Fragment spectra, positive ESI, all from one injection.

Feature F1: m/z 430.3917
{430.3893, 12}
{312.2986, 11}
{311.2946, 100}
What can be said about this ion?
Tentatively bis(2-hydroxyethyl)-methyl-(2-octadecanoyloxyethyl)azanium, CCCCCCCCCCCCCCCCCC(=O)OCC[N+](C)(CCO)CCO or a related isomer (C25H52NO4, [M]+). It comes off at 246 s.
Peak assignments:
311.2946 = C20H39O2+
430.3893 = C25H52NO4+ (precursor)
Chance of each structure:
bis(2-hydroxyethyl)-methyl-(2-octadecanoyloxyethyl)azanium, CCCCCCCCCCCCCCCCCC(=O)OCC[N+](C)(CCO)CCO as [M]+, p=62%
2-(2-prop-2-enoxyethoxy)ethyl octadecanoate, C=CCOCCOCCOC(=O)CCCCCCCCCCCCCCCCC as [M+NH4]+, p=4%
2-[2-[2-(methylamino)ethoxy]ethoxy]ethyl octadecanoate, CCCCCCCCCCCCCCCCCC(=O)OCCOCCOCCNC as [M+H]+, p=3%
none of these, p=31%

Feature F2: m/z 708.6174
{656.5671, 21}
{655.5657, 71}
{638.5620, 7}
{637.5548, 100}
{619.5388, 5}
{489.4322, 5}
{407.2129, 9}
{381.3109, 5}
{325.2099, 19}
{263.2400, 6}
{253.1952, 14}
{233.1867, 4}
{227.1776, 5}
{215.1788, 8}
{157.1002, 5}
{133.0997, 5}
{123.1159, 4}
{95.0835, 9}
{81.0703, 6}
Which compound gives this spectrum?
Ion formula probably C43H82NO6+. It comes off at 262 s.
Peak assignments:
81.0703 = C6H9+
123.1159 = C9H15+
157.1002 = C12H13+
215.1788 = C16H23+
253.1952 = C19H25+
637.5548 = C43H73O3+ (loss of H9NO3)
655.5657 = C43H75O4+ (loss of 2 H2O + NH3)
Chance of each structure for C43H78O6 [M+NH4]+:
CC(CCC(=O)OCCCCCCCCCCCCCCCCCCCO)C1CCC2C3C(O)CC4CC(O)CCC4(C)C3CC(O)C12C (in silico), p=11%
none of these, p=89%

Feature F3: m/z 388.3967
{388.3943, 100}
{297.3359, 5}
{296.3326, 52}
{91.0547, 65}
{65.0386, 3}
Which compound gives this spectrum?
Tentatively N-Benzyldimethylstearyl ammonium, CCCCCCCCCCCCCCCCCC[N+](C)(C)Cc1ccccc1 or a related isomer (C27H50N, [M]+). Class: Benzene and substituted derivatives. A better scan would help confirm this. It comes off at 236 s.
Peak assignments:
65.0386 = C5H5+
91.0547 = C7H7+
388.3943 = C27H50N+ (precursor)
Chance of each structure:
N-Benzyldimethylstearyl ammonium, CCCCCCCCCCCCCCCCCC[N+](C)(C)Cc1ccccc1 as [M]+, p=26%
N-benzylicosan-1-amine, CCCCCCCCCCCCCCCCCCCCNCc1ccccc1 as [M+H]+, p=3%
none of these, p=71%

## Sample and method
Acquired on: 6560 Q-TOF LC/MS
Study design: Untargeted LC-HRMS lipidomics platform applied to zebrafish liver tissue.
Sample: run type: pooled QC
Study: Lipidomics of zebrafish liver tissues
Accession: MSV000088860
